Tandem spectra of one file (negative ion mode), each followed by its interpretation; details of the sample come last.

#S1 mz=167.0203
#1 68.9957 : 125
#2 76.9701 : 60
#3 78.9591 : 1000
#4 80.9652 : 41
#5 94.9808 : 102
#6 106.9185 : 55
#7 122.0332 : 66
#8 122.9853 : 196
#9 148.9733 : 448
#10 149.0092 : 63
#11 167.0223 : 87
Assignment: Reads as inorganic or metal-containing ion. Estimated probability 0.80. The spectrum may be mixed. Eluted at 6.6 min. Energy setting: 30.

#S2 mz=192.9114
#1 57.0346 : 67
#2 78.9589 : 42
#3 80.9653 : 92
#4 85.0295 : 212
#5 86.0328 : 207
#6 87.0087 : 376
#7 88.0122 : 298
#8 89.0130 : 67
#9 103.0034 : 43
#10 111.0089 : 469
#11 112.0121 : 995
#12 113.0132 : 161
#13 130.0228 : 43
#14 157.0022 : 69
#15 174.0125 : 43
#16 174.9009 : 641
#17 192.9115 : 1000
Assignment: Losses from the precursor: H2O to 174.9009. Eluted at 6.6 min. Energy setting: 30.

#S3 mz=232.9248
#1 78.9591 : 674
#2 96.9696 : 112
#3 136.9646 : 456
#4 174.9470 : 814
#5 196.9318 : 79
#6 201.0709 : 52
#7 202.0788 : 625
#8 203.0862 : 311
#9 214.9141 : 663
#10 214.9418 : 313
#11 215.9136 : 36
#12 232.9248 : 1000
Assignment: Reads as inorganic or metal-containing ion. Estimated probability 0.80. The spectrum may be mixed. Eluted at 6.6 min. Energy setting: 30.

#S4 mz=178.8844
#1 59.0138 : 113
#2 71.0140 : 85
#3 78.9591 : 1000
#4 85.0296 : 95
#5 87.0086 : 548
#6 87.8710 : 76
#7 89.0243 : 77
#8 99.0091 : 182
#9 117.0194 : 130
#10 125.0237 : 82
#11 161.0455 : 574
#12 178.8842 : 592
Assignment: No annotation. The spectrum may be mixed. Eluted at 6.6 min. Energy setting: 30.

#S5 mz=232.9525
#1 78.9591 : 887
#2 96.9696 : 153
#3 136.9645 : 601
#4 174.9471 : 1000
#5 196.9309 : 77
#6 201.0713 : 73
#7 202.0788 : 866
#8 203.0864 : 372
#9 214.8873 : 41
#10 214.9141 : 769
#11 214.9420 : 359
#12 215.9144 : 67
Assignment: Reads as inorganic or metal-containing ion. Estimated probability 0.80. The spectrum may be mixed. Eluted at 6.6 min. Energy setting: 30.

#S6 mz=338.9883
#1 78.9591 : 434 (O3P-)
#2 96.9696 : 411 (H2O4P-)
#3 126.0557 : 55
#4 128.0354 : 48
#5 143.0466 : 42
#6 143.0829 : 47
#7 158.9256 : 100
#8 197.0928 : 41
#9 202.0788 : 202
#10 203.0863 : 97
#11 241.0120 : 1000 (C6H10O8P- (H3PO4 lost))
#12 242.0149 : 46
#13 278.8719 : 53
#14 320.8606 : 42
#15 320.9077 : 382
#16 321.9074 : 43
#17 338.9883 : 69 (precursor)
Assignment: Composition C6H13O12P2-; not identified further. This scan alone may not settle the call. Estimated probability 0.92. The spectrum may be mixed. Eluted at 6.6 min. Energy setting: 30.

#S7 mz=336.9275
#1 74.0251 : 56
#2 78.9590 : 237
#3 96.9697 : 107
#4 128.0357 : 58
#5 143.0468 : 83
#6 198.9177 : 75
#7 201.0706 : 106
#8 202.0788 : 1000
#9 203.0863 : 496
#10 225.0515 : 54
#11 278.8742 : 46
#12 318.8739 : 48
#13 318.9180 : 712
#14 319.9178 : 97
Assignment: By mass alone: 128.0357 C5H6NO3-, 74.0251 C2H4NO2-. The spectrum may be mixed. Eluted at 6.6 min. Energy setting: 30.

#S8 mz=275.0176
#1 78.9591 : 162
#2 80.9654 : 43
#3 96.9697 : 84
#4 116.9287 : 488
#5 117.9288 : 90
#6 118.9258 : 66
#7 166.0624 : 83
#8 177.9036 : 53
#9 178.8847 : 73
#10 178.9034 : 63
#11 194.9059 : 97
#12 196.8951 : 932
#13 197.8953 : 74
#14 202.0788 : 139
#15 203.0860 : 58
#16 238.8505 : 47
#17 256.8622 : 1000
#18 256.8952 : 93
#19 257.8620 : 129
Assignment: Composition C6H12O10P-; not identified further. Much of the strong signal is not assigned to this ion. The spectrum may be mixed. Eluted at 6.6 min. Energy setting: 30.

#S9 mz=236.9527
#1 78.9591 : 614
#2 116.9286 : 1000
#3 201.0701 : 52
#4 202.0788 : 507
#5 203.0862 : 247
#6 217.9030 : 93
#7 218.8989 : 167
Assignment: Reads as inorganic or metal-containing ion. Estimated probability 0.80. The spectrum may be mixed. Eluted at 6.7 min. Energy setting: 30.

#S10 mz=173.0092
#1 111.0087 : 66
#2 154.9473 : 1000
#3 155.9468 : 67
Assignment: Composition C6H5O6-; not identified further. This ion alone may not settle the call. Much of the strong signal is not assigned to this ion. The spectrum may be mixed. Eluted at 6.7 min. Energy setting: 30.

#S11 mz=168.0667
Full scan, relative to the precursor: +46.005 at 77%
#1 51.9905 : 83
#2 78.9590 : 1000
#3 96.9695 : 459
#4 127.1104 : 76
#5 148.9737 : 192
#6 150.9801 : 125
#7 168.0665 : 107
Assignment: Reads as inorganic or metal-containing ion. Estimated probability 0.80. Eluted at 6.7 min. Energy setting: 30.

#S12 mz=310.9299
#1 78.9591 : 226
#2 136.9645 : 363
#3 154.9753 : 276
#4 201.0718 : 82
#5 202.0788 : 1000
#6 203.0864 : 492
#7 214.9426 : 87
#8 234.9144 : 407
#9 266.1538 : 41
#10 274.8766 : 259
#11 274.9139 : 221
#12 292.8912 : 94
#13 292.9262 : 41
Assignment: Reads as inorganic or metal-containing ion. Estimated probability 0.80. Eluted at 6.7 min. Energy setting: 30.

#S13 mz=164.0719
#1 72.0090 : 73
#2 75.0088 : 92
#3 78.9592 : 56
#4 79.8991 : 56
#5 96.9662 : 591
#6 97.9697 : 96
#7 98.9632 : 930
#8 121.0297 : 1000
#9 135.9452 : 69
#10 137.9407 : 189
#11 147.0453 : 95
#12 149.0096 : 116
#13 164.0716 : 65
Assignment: [M-H]- of C9H11NO2; best candidate, uncertain: Phenylalanine, NC(Cc1ccccc1)C(=O)O. The spectrum may be mixed. Eluted at 6.7 min. Energy setting: 30.

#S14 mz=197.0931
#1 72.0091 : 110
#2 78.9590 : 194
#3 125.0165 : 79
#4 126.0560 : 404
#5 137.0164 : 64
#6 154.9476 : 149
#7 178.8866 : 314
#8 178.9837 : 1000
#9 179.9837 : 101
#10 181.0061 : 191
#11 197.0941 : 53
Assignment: By mass alone: 126.0560 C6H8NO2-, 72.0091 C2H2NO2-. The spectrum may be mixed. Eluted at 6.7 min. Energy setting: 30.

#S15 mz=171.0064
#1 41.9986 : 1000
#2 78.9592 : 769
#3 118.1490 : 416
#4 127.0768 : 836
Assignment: C3H8O6P-; most likely C3H9O6P as [M-H]-. No structure assigned. Much of the strong signal is not assigned to this ion. The spectrum may be mixed. Eluted at 6.7 min. Energy setting: 30.

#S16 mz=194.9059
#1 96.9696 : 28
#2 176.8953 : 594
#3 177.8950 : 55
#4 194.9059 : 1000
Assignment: Reads as inorganic or metal-containing ion. Estimated probability 0.80. Eluted at 6.7 min. Energy setting: 30.

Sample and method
MS platform: Thermo Orbitrap Exploris 120
Preparation in this study: Cells scraped in cold 80% methanol, sonicated, dried under nitrogen, reconstituted; HILIC (BEH Amide) negative-mode Orbitrap Exploris 120, m/z 70-1050, MS2 HCD; pooled QC injected every 10 runs.
Run type: pooled QC
This injection: chromatography: HILIC; ACQUITY UPLC BEH Amide (150 x 2.1 mm, 1.7 μm); material: Tumor cells
Study: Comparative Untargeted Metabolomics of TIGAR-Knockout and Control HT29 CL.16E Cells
